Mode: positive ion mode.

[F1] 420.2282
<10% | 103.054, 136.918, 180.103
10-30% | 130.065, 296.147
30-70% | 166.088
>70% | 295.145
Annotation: Best ion formula, uncertain: C25H30N3O3+. (p = 0.61). tR 5.5 min.
Annotated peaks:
- 295.145: C18H19N2O2+ (C7H11NO lost)
- 180.103: C10H14NO2+
- 130.065: C9H8N+
- 103.054: C8H7+

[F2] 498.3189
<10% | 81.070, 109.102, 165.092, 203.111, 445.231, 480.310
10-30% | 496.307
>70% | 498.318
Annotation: Ion formula C28H45NNaO5+; adduct and structure open. Another ion of the same compound would help confirm this. tR 6.1 min.

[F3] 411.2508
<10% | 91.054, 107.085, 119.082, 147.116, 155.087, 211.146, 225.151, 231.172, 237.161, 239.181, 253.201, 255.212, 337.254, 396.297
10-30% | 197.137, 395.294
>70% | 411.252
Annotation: Best ion formula, uncertain: C24H36NaO4+. (p = 0.57). tR 6.1 min.
Annotated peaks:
- 411.252: precursor
- 337.254: C24H33O+ (H3NaO3 lost)
- 239.181: C18H23+ (C6H13NaO4 lost)
- 231.172: C14H24NaO+ (C10H12O3 lost)
- 155.087: C12H11+
- 147.116: C11H15+
- 107.085: C8H11+
- 91.054: C7H7+

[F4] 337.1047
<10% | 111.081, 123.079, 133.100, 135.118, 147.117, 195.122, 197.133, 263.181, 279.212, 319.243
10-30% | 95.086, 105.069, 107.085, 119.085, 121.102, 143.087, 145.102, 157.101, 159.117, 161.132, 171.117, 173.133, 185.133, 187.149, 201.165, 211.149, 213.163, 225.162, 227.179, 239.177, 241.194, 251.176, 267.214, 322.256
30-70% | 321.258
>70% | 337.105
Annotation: Ion formula C18H18NaO5+; adduct and structure open. Another ion of the same compound would help confirm this. tR 6.4 min.

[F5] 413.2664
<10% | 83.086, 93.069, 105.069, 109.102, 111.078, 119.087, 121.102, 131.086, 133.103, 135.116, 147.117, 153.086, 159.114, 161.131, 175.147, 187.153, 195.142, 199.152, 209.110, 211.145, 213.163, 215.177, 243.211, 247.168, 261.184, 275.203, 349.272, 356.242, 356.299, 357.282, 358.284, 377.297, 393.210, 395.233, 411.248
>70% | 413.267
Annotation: Ion C24H38NaO4+, likely [M+Na]+ of C24H38O4; structure open. tR 5.9 min.

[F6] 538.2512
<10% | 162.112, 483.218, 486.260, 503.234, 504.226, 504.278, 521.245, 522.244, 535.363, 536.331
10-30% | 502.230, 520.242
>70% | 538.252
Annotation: Best ion formula, uncertain: C30H34F2N3O4+. A better scan would help confirm this. (p = 0.70). tR 5.5 min.
Annotated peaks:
- 538.252: precursor
- 520.242: C30H32F2N3O3+ (H2O lost)
- 502.230: C30H30F2N3O2+ (2 H2O lost)
Ranked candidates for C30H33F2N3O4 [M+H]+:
- CC(C)(O)c1ccc(CN2CCC(c3ccc4ncc(C5CCC(=O)NC5=O)cc4c3F)C(C)(O)C2)cc1F: 0.14
- Cc1cccc(C(F)F)c1Oc1ccc(C(C)(C)O)cc1-c1cn(C)c(=O)c2[nH]c(C(=O)NC(C)(C)C)cc12: 0.04
- none of these: 0.82

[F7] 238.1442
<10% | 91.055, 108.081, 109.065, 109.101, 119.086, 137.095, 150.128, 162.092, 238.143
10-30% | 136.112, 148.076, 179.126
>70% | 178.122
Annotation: Ion C13H20NO3+, likely [M+H]+ of C13H19NO3; structure open. (p = 0.86). tR 5.4 min.
Annotated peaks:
- 238.143: precursor
- 178.122: C11H16NO+ (C2H4O2 lost)
- 148.076: C9H10NO+ (C4H10O2 lost)
- 136.112: C9H14N+ (C4H6O3 lost)
- 119.086: C9H11+ (C4H9NO3 lost)
- 109.065: C7H9O+ (C6H11NO2 lost)

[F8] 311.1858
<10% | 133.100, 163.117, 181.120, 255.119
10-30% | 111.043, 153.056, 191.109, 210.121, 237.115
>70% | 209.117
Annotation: Best ion formula, uncertain: C17H27O5+. This spectrum alone may not be enough to confirm it. (p = 0.64). tR 5.8 min.
Annotated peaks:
- 209.117: C12H17O3+ (C5H10O2 lost)
- 153.056: C8H9O3+ (C9H18O2 lost)

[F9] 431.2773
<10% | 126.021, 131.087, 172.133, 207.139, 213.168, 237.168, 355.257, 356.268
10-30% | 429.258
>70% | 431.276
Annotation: Best ion formula, uncertain: C24H40NaO5+. tR 5.6 min.

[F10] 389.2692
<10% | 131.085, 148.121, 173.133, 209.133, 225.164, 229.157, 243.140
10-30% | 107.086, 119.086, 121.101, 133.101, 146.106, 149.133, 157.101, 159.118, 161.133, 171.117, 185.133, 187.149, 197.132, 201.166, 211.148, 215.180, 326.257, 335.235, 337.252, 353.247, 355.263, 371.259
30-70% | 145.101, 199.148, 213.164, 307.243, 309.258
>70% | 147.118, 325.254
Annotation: Tentatively 3,12-Diketocholanic acid, CC(CCC(=O)O)C1CCC2C3CCC4CC(=O)CCC4(C)C3CC(=O)C12C (C24H36O4, [M+H]+). (p = 0.68). tR 6.1 min.
Annotated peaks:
- 371.259: C24H35O3+ (H2O lost)
- 353.247: C24H33O2+ (2 H2O lost)
- 325.254: C23H33O+ (CH2O2 + H2O lost)
- 309.258: C23H33+ (CH4O4 lost)
- 307.243: C23H31+ (CH6O4 lost)
- 225.164: C17H21+ (C7H16O4 lost)
- 215.180: C16H23+ (C8H14O4 lost)
- 213.164: C16H21+ (C8H16O4 lost)
- 211.148: C16H19+ (C8H18O4 lost)
- 209.133: C16H17+ (C8H20O4 lost)
- 199.148: C15H19+ (C9H18O4 lost)
- 197.132: C15H17+ (C9H20O4 lost)
- 187.149: C14H19+
- 185.133: C14H17+
- 173.133: C13H17+
- 171.117: C13H15+
- 161.133: C12H17+
- 159.118: C12H15+
- 157.101: C12H13+
- 149.133: C11H17+
- 147.118: C11H15+
- 145.101: C11H13+
- 133.101: C10H13+
- 131.085: C10H11+
- 121.101: C9H13+
- 119.086: C9H11+
- 107.086: C8H11+
Ranked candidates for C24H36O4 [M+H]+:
- 3,12-Diketocholanic acid, CC(CCC(=O)O)C1CCC2C3CCC4CC(=O)CCC4(C)C3CC(=O)C12C: 0.68
- 7,12-Dioxo-5beta-cholan-24-oic acid, CC(CCC(=O)O)C1CCC2C3C(=O)CC4CCCCC4(C)C3CC(=O)C12C: 0.03
- none of these: 0.29

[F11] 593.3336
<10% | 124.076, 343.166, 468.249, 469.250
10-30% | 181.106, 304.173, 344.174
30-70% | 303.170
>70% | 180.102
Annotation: Tentatively Urobilinogen, CCC1=C(C)C(Cc2[nH]c(Cc3[nH]c(CC4NC(=O)C(C)=C4CC)c(C)c3CCC(=O)O)c(CCC(=O)O)c2C)NC1=O (C33H44N4O6, [M+H]+). (p = 0.65). tR 5.8 min.
Annotated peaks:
- 468.249: C26H34N3O5+ (C7H11NO lost)
- 343.166: C19H23N2O4+
- 303.170: C17H23N2O3+
- 180.102: C10H14NO2+
- 124.076: C7H10NO+
Ranked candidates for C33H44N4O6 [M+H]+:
- Urobilinogen, CCC1=C(C)C(Cc2[nH]c(Cc3[nH]c(CC4NC(=O)C(C)=C4CC)c(C)c3CCC(=O)O)c(CCC(=O)O)c2C)NC1=O: 0.65
- CCC1=C(C)C(Cc2[nH]c(Cc3[nH]c(CC4NC(=O)C(CC)=C4C)c(C)c3CCC(=O)O)c(CCC(=O)O)c2C)NC1=O: 0.06
- none of these: 0.29

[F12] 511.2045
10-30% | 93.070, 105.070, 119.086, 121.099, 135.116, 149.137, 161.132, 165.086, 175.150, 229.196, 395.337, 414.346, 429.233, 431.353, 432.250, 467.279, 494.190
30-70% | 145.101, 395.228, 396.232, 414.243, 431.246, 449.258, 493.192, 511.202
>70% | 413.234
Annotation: By mass alone: 161.132 C12H17+, 145.101 C11H13+, 119.086 C9H11+, 105.070 C8H9+, 93.070 C7H9+. Ranked ion formulas (unconfirmed): C23H35N4O5S2+, score 0.09. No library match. tR 5.7 min.

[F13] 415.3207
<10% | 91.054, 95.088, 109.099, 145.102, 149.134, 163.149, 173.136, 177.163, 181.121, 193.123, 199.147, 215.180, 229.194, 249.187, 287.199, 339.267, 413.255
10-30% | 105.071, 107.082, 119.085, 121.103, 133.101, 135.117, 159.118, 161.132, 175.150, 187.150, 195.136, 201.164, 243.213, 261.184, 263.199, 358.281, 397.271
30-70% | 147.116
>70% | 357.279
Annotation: Tentatively CC(CCC(=O)OCCCO)C1CCC2C3CCC4CC(O)CCC4(C)C3CC(O)C12C or a related isomer (C27H46O5, [M+H-2H2O]+). (p = 0.60). tR 6.0 min.
Annotated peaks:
- 357.279: C24H37O2+ (C3H6O lost)
- 261.184: C17H25O2+ (C10H18O lost)
- 215.180: C16H23+
- 201.164: C15H21+
- 199.147: C15H19+
- 193.123: C12H17O2+
- 161.132: C12H17+
- 159.118: C12H15+
- 147.116: C11H15+
- 145.102: C11H13+
- 135.117: C10H15+
- 133.101: C10H13+
- 119.085: C9H11+
- 105.071: C8H9+
- 91.054: C7H7+
Ranked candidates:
- CC(CCC(=O)OCCCO)C1CCC2C3CCC4CC(O)CCC4(C)C3CC(O)C12C as [M+H-2H2O]+: 0.30
- CC(CCC(=O)OCCCO)C1CCC2C3C(O)CC4CC(O)CCC4(C)C3CCC12C as [M+H-2H2O]+: 0.14
- C=CCOC(=O)CCC(C)C1CCC2C3CCC4CC(O)CCC4(C)C3CC(O)C12C as [M+H-H2O]+: 0.07
- COCCOC(=O)CCC(C)C1CCC2C3CCC4CC(O)CCC4(C)C3CC(O)C12C as [M+H-2H2O]+: 0.03
- none of these: 0.46

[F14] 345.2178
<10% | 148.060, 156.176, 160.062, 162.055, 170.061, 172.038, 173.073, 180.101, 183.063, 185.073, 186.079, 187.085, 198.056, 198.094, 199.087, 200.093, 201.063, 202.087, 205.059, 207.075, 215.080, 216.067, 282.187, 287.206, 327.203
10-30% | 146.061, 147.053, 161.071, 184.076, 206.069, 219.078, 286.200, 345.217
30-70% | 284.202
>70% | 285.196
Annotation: Ion C20H29N2O3+, likely [M+H]+ of C20H28N2O3; structure open. (p = 0.84). tR 5.8 min.
Annotated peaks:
- 345.217: precursor
- 285.196: C18H25N2O+ (C2H4O2 lost)
- 284.202: C19H26NO+ (CH3NO2 lost)
- 219.078: C11H11N2O3+ (C9H18 lost)
- 216.067: C12H10NO3+ (C8H19N lost)
- 206.069: C10H10N2O3+•
- 199.087: C12H11N2O+ (C8H18O2 lost)
- 184.076: C12H10NO+ (C8H19NO2 lost)
- 180.101: C10H14NO2+ (C10H15NO lost)
- 162.055: C9H8NO2+ (C11H21NO lost)
- 161.071: C9H9N2O+ (C11H20O2 lost)
- 146.061: C9H8NO+ (C11H21NO2 lost)

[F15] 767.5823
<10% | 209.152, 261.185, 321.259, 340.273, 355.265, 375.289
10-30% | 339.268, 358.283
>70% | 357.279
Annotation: Tentatively CC(CCC(=O)OC1CCC2(C)C(CCC3C2CC(O)C2(C)C(C(C)CCC(=O)O)CCC32)C1)C1CCC2C3CCC4CC(O)CCC4(C)C3CC(O)C12C or a related isomer (C48H78O7, [M+H]+). (p = 0.52). tR 6.0 min.
Annotated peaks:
- 375.289: C24H39O3+
- 357.279: C24H37O2+
- 339.268: C24H35O+
Ranked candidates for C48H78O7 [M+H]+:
- CC(CCC(=O)OC1CCC2(C)C(C1)CC(O)C1C2CCC2(C)C(C(C)CCC(=O)O)CCC12)C1CCC2C3C(O)CC4CC(O)CCC4(C)C3CCC12C: 0.12
- CC(CCC(=O)OC1CCC2(C)C(CCC3C2CC(O)C2(C)C(C(C)CCC(=O)O)CCC32)C1)C1CCC2C3CCC4CC(O)CCC4(C)C3CC(O)C12C: 0.08
- CC(CCC(=O)O)C1CCC2C3C(O)CC4CC(OC(=O)CCC(C)C5CCC6C7CCC8CC(O)CCC8(C)C7CC(O)C56C)CCC4(C)C3CCC12C: 0.03
- CC(CCC(=O)OC1CCC2(C)C(C1)CC(O)C1C2CCC2(C)C(C(C)CCC(=O)O)CCC12)C1CCC2C3CC(O)C4CC(O)CCC4(C)C3CCC12C: 0.03
- CC(CCC(=O)OC1CC2CC(O)CCC2(C)C2CCC3(C)C(C(C)CCC(=O)O)CCC3C12)C1CCC2C3C(O)CC4CC(O)CCC4(C)C3CCC12C: 0.03
- none of these: 0.71

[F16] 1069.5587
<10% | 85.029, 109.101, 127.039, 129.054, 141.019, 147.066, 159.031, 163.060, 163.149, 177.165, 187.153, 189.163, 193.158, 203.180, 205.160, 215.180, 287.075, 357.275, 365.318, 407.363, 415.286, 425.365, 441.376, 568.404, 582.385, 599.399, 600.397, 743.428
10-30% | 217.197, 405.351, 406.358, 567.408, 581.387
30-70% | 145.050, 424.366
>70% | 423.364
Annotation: Likely Soyasaponin bg, CC1=C(O)C(=O)CC(OC2CC(C)(C)CC3C4=CCC5C6(C)CCC(OC7OC(C(=O)O)C(O)C(O)C7OC7OC(CO)C(O)C(O)C7OC7OC(C)C(O)C(O)C7O)C(C)(CO)C6CCC5(C)C4(C)CCC23C)O1 or a close isomer (C54H84O21, [M+H]+). (p = 0.71). tR 6.0 min.
Annotated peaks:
- 599.399: C29H59O12+
- 423.364: C30H47O+
- 405.351: C30H45+
- 215.180: C16H23+
- 203.180: C15H23+
- 163.149: C12H19+
- 163.060: C6H11O5+
- 145.050: C6H9O4+
- 141.019: C6H5O4+
- 129.054: C6H9O3+
- 127.039: C6H7O3+
- 109.101: C8H13+
Ranked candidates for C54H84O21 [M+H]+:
- Soyasaponin bg, CC1=C(O)C(=O)CC(OC2CC(C)(C)CC3C4=CCC5C6(C)CCC(OC7OC(C(=O)O)C(O)C(O)C7OC7OC(CO)C(O)C(O)C7OC7OC(C)C(O)C(O)C7O)C(C)(CO)C6CCC5(C)C4(C)CCC23C)O1: 0.71
- none of these: 0.29

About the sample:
Organism or sample type: Acinonyx jubatus
MS platform: maXis
Study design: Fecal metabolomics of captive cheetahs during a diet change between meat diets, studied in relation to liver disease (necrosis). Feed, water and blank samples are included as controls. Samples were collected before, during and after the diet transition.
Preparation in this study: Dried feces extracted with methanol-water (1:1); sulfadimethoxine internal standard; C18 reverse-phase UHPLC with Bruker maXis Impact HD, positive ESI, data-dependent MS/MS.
Time: Day 10
Health: unhealthy
Material: feces
Method: C18 positive ESI maXis
Title: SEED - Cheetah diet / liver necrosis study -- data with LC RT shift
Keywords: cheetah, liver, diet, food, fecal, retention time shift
